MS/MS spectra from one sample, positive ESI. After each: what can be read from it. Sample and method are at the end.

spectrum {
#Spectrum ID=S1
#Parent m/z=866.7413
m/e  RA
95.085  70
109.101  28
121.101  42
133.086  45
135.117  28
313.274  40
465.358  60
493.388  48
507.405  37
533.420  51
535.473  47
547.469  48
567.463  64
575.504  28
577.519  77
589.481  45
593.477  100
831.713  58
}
Tentative composition C52H100NO8+. The spectrum may be mixed. Retention time: 9.9 min. Energy setting: 35.
Peak formulas, by exact mass: 95.085 = C7H11+ | 109.101 = C8H13+ | 121.101 = C9H13+ | 135.117 = C10H15+ | 313.274 = C19H37O3+ | 465.358 = C28H49O5+ | 493.388 = C30H53O5+ | 507.405 = C31H55O5+ | 535.473 = C34H63O4+ | 547.469 = C35H63O4+ | 567.463 = C34H63O6+ | 575.504 = C37H67O4+ | 577.519 = C37H69O4+ | 593.477 = C36H65O6+

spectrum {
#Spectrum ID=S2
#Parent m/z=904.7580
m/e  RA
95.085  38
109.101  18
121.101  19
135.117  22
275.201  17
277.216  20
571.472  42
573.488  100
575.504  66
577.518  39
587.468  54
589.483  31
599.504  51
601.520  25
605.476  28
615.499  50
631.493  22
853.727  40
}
Tentative composition C55H102NO8+. Retention time: 9.9 min. Energy setting: 35.
Peak formulas, by exact mass: 95.085 = C7H11+ | 109.101 = C8H13+ | 121.101 = C9H13+ | 135.117 = C10H15+ | 275.201 = C18H27O2+ | 277.216 = C18H29O2+ | 571.472 = C37H63O4+ | 573.488 = C37H65O4+ | 575.504 = C37H67O4+ | 577.518 = C37H69O4+ | 587.468 = C37H63O5+ | 589.483 = C37H65O5+ | 599.504 = C39H67O4+ | 601.520 = C39H69O4+ | 605.476 = C37H65O6+ | 615.499 = C39H67O5+ | 631.493 = C39H67O6+

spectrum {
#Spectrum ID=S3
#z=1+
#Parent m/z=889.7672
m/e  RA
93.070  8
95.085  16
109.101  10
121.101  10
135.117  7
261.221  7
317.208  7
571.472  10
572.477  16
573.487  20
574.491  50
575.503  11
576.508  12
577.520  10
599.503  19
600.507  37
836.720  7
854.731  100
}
Tentative composition C55H102NO7+. Retention time: 9.9 min. Energy setting: 35.

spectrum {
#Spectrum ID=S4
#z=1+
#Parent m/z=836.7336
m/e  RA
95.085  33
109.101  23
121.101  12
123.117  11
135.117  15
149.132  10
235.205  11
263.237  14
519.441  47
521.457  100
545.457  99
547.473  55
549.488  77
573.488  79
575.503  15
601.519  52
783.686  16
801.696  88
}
Tentative composition C51H98NO7+. Retention time: 9.9 min. Energy setting: 35.
Peak formulas, by exact mass: 95.085 = C7H11+ | 109.101 = C8H13+ | 121.101 = C9H13+ | 123.117 = C9H15+ | 135.117 = C10H15+ | 149.132 = C11H17+ | 235.205 = C16H27O+ | 263.237 = C18H31O+ | 519.441 = C33H59O4+ | 521.457 = C33H61O4+ | 547.473 = C35H63O4+ | 549.488 = C35H65O4+ | 575.503 = C37H67O4+ | 783.686 = C51H91O5+ loss of 2 H2O + NH3 | 801.696 = C51H93O6+ loss of H2O + NH3

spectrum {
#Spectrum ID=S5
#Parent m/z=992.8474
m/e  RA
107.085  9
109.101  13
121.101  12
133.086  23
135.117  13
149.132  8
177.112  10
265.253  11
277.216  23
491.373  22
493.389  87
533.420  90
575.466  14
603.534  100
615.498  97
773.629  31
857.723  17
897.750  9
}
By mass alone: 149.132 C11H17+, 135.117 C10H15+, 121.101 C9H13+, 109.101 C8H13+, 107.085 C8H11+. No formula scored well. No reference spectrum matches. Retention time: 9.9 min. Energy setting: 35.

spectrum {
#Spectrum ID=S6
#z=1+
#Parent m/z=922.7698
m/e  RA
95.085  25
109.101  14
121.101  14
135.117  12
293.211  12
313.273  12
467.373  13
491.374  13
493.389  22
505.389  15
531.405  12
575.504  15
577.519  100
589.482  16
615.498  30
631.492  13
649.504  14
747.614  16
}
Likely formula C55H100O9 ([M+NH4]+, ion C55H104NO9+). Class: Glycerolipids. Retention time: 9.9 min. Energy setting: 35.
Peak formulas, by exact mass: 95.085 = C7H11+ | 109.101 = C8H13+ | 121.101 = C9H13+ | 135.117 = C10H15+ | 293.211 = C18H29O3+ | 313.273 = C19H37O3+ | 467.373 = C28H51O5+ | 491.374 = C30H51O5+ | 493.389 = C30H53O5+ | 505.389 = C31H53O5+ | 575.504 = C37H67O4+ | 577.519 = C37H69O4+ | 589.482 = C37H65O5+ | 649.504 = C39H69O7+ | 747.614 = C46H83O7+ loss of C9H21NO2

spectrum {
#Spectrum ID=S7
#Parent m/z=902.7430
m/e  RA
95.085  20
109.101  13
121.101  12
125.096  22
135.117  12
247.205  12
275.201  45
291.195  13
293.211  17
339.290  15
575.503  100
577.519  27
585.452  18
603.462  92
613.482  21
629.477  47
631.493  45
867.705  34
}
Tentative composition C55H100NO8+. Retention time: 9.9 min. Energy setting: 35.
Peak formulas, by exact mass: 95.085 = C7H11+ | 109.101 = C8H13+ | 121.101 = C9H13+ | 125.096 = C8H13O+ | 135.117 = C10H15+ | 247.205 = C17H27O+ | 275.201 = C18H27O2+ | 291.195 = C18H27O3+ | 293.211 = C18H29O3+ | 339.290 = C21H39O3+ | 575.503 = C37H67O4+ | 577.519 = C37H69O4+ | 585.452 = C37H61O5+ | 603.462 = C37H63O6+ | 613.482 = C39H65O5+ | 629.477 = C39H65O6+ | 631.493 = C39H67O6+ | 867.705 = C55H95O7+ loss of H2O + NH3

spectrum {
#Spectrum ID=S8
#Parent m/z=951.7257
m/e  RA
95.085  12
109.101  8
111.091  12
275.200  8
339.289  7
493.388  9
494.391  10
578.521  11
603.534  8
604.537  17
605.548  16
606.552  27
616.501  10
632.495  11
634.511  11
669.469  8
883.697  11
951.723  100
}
By mass alone: 111.091 C6H11N2+, 109.101 C8H13+, 95.085 C7H11+. No formula scored well. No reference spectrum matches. The spectrum may be mixed. Retention time: 9.9 min. Energy setting: 35.

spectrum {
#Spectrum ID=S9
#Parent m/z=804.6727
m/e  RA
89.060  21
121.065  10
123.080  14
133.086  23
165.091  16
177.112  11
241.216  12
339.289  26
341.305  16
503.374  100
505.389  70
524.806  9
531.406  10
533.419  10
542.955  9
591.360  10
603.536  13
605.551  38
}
Tentative composition C49H90NO7+. Retention time: 9.9 min. Energy setting: 35.
Peak formulas, by exact mass: 121.065 = C8H9O+ | 123.080 = C8H11O+ | 165.091 = C10H13O2+ | 241.216 = C15H29O2+ | 339.289 = C21H39O3+ | 341.305 = C21H41O3+ | 503.374 = C31H51O5+ | 505.389 = C31H53O5+ | 533.419 = C33H57O5+ | 603.536 = C39H71O4+ | 605.551 = C39H73O4+ loss of C10H17NO3

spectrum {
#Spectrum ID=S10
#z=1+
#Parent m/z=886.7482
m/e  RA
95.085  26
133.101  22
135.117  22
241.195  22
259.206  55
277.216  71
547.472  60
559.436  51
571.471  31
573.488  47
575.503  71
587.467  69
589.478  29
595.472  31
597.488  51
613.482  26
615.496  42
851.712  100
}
Tentative composition C55H100NO7+. Retention time: 9.9 min. Energy setting: 35.
Peak formulas, by exact mass: 95.085 = C7H11+ | 135.117 = C10H15+ | 241.195 = C18H25+ | 259.206 = C18H27O+ | 277.216 = C18H29O2+ | 547.472 = C35H63O4+ | 559.436 = C35H59O5+ | 571.471 = C37H63O4+ | 573.488 = C37H65O4+ | 575.503 = C37H67O4+ | 587.467 = C37H63O5+ | 597.488 = C39H65O4+ | 613.482 = C39H65O5+ | 615.496 = C39H67O5+ | 851.712 = C55H95O6+ loss of H2O + NH3

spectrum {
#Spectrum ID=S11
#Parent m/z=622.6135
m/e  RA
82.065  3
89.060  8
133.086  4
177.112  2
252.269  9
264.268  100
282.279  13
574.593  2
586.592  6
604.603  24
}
Tentatively the lipid Cer 40:1;O2 (C40H79NO3, [M+H]+). The spectrum may be mixed. Retention time: 9.9 min. Energy setting: 35.
Peak formulas, by exact mass: 252.269 = C17H34N+ | 264.268 = C18H34N+ | 282.279 = C18H36NO+ | 586.592 = C40H76NO+ loss of 2 H2O | 604.603 = C40H78NO2+ loss of H2O

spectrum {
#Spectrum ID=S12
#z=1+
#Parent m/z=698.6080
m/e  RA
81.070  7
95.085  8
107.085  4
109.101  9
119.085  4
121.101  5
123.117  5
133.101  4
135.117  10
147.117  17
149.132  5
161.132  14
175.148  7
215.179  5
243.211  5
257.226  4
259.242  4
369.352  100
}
Likely formula C45H76O4 ([M+NH4]+, ion C45H80NO4+). Retention time: 9.9 min. Energy setting: 35.
Peak formulas, by exact mass: 81.070 = C6H9+ | 95.085 = C7H11+ | 107.085 = C8H11+ | 109.101 = C8H13+ | 121.101 = C9H13+ | 123.117 = C9H15+ | 135.117 = C10H15+ | 147.117 = C11H15+ | 149.132 = C11H17+ | 161.132 = C12H17+ | 175.148 = C13H19+ | 215.179 = C16H23+ | 243.211 = C18H27+ | 259.242 = C19H31+ | 369.352 = C27H45+

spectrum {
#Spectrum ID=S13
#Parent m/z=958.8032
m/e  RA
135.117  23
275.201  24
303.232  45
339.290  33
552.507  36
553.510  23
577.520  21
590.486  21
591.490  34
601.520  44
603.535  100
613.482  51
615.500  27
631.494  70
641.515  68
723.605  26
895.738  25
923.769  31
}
Tentative composition C59H108NO8+. Retention time: 9.9 min. Energy setting: 35.
Peak formulas, by exact mass: 135.117 = C10H15+ | 275.201 = C18H27O2+ | 303.232 = C20H31O2+ | 339.290 = C21H39O3+ | 577.520 = C37H69O4+ | 601.520 = C39H69O4+ | 603.535 = C39H71O4+ | 613.482 = C39H65O5+ | 615.500 = C39H67O5+ | 631.494 = C39H67O6+ | 641.515 = C41H69O5+ | 895.738 = C57H99O7+ loss of C2H9NO | 923.769 = C59H103O7+ loss of H2O + NH3

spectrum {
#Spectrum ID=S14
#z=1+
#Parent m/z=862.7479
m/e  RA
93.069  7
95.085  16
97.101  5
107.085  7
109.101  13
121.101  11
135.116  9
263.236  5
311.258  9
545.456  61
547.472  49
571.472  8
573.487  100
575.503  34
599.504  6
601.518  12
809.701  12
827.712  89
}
Tentative composition C53H100NO7+. Retention time: 9.9 min. Energy setting: 35.
Peak formulas, by exact mass: 93.069 = C7H9+ | 95.085 = C7H11+ | 97.101 = C7H13+ | 107.085 = C8H11+ | 109.101 = C8H13+ | 121.101 = C9H13+ | 135.116 = C10H15+ | 263.236 = C18H31O+ | 311.258 = C19H35O3+ | 545.456 = C35H61O4+ | 547.472 = C35H63O4+ | 573.487 = C37H65O4+ | 575.503 = C37H67O4+ | 601.518 = C39H69O4+ | 809.701 = C53H93O5+ loss of 2 H2O + NH3 | 827.712 = C53H95O6+ loss of H2O + NH3

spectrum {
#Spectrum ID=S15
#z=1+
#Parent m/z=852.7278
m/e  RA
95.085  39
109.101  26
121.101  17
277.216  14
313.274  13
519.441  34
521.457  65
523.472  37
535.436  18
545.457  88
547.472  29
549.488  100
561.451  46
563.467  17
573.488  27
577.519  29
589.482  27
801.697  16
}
Likely formula C51H94O8 ([M+NH4]+, ion C51H98NO8+). Retention time: 9.9 min. Energy setting: 35.
Peak formulas, by exact mass: 95.085 = C7H11+ | 109.101 = C8H13+ | 121.101 = C9H13+ | 277.216 = C18H29O2+ | 313.274 = C19H37O3+ | 519.441 = C33H59O4+ | 521.457 = C33H61O4+ | 523.472 = C33H63O4+ | 535.436 = C33H59O5+ | 547.472 = C35H63O4+ | 549.488 = C35H65O4+ | 563.467 = C35H63O5+ | 577.519 = C37H69O4+

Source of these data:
Species: Homo sapiens
Acquired on: Obitrap ID-X Tribrid
Method: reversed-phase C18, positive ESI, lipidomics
Material: tibial bone
Time: 2-10 days (fresh, pre-placement)
Clinical group: deceased body donor
Decomposition stage: Fresh
Project: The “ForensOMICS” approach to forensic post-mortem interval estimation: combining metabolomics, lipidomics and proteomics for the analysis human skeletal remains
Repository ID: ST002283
